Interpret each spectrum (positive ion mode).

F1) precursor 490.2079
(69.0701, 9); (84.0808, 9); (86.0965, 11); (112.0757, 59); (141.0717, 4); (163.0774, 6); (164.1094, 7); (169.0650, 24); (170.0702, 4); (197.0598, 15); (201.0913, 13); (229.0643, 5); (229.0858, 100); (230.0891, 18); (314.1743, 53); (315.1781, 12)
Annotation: C25H32NO9+; most likely C25H31NO9 as [M+H]+. No structure assigned. Class: Organooxygen compounds. RT 207 s.
Possible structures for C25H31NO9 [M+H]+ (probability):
  COc1cc(C=CC=CC=CC(=O)N2CCCCC2)ccc1OC1OC(C(=O)O)C(O)C(O)C1O (in silico) (0.15)
  something else (0.85)
Peak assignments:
  m/z 69.0701 C5H9+
  m/z 84.0808 C5H10N+
  m/z 86.0965 C5H12N+
  m/z 112.0757 C6H10NO+
  m/z 169.0650 C12H9O+
  m/z 197.0598 C13H9O2+
  m/z 201.0913 C13H13O2+
  m/z 229.0643 C17H9O+
  m/z 229.0858 C14H13O3+
  m/z 314.1743 C19H24NO3+

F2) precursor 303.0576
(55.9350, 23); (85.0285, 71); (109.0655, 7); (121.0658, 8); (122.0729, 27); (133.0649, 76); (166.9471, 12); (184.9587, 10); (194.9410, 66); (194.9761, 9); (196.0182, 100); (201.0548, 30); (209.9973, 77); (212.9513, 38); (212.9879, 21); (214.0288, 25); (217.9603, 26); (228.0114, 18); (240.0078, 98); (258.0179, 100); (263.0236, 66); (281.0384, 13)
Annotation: Probably not a sample metabolite as such: iron adduct ion, FeC11H21NO3S+. RT 208 s.

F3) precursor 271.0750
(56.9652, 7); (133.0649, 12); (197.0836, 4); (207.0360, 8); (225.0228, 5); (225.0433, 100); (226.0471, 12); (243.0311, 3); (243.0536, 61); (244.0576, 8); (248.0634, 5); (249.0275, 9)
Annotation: Reads as siloxane background ion. RT 209 s.

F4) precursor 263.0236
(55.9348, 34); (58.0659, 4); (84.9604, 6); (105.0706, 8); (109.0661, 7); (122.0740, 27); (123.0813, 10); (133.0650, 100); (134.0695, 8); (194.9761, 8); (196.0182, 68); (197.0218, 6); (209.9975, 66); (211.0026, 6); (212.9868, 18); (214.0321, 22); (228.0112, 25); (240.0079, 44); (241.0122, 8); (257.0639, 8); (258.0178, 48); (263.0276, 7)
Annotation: Low-mass fragments fit 123.0813 C8H11O+, 105.0706 C8H9+. No confident formula. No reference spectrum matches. RT 210 s.

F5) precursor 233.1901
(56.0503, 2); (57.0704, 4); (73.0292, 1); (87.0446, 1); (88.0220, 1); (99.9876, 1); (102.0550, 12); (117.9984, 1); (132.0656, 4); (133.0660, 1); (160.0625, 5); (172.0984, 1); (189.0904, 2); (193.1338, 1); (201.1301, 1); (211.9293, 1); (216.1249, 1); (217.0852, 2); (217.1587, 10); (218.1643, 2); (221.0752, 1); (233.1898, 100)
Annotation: Ion formula probably C16H25O+. The call may need more than this one scan. RT 210 s.

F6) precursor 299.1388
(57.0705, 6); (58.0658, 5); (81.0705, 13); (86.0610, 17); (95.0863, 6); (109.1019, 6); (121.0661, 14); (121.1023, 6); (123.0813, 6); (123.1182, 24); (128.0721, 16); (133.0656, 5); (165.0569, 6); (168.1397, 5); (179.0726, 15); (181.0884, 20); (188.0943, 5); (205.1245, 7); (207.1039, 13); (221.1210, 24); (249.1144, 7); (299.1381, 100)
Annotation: Ion formula probably C17H19N2O3+. A better scan would help confirm this. RT 210 s.
Peak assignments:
  m/z 57.0705 C4H9+
  m/z 58.0658 C3H8N+
  m/z 81.0705 C6H9+
  m/z 86.0610 C4H8NO+
  m/z 95.0863 C7H11+
  m/z 109.1019 C8H13+
  m/z 123.0813 C8H11O+
  m/z 133.0656 C9H9O+
  m/z 165.0569 C12H7N+•
  m/z 179.0726 C13H9N+•
  m/z 181.0884 C13H11N+•
  m/z 188.0943 C11H12N2O+•
  m/z 207.1039 C15H13N+•
  m/z 221.1210 C16H15N+•
  m/z 299.1381 C17H19N2O3+ precursor

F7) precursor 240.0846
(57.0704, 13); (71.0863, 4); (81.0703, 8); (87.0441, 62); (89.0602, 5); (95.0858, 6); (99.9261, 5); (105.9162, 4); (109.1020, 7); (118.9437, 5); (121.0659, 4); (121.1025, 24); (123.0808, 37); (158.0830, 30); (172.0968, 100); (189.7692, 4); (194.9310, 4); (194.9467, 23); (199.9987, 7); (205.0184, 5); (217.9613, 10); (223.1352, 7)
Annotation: Low-mass fragments fit 87.0441 C4H7O2+, 81.0703 C6H9+, 57.0704 C4H9+. No confident formula. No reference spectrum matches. RT 212 s.

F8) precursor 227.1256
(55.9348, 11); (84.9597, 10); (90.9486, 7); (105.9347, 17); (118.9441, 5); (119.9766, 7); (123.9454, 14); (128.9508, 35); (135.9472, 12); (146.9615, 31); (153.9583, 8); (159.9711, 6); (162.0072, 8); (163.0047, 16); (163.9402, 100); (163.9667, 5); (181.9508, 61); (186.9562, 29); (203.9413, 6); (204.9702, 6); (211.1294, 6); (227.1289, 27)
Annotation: Reads as inorganic or metal-containing ion. RT 212 s.

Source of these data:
Source: Homo sapiens
Mass spectrometer: Q Exactive
Preparation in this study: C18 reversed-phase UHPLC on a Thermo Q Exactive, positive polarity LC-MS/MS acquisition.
Method: C18 RP-UHPLC, positive mode, Q Exactive
Material: blood plasma
Project: ONR HumanStudy
MassIVE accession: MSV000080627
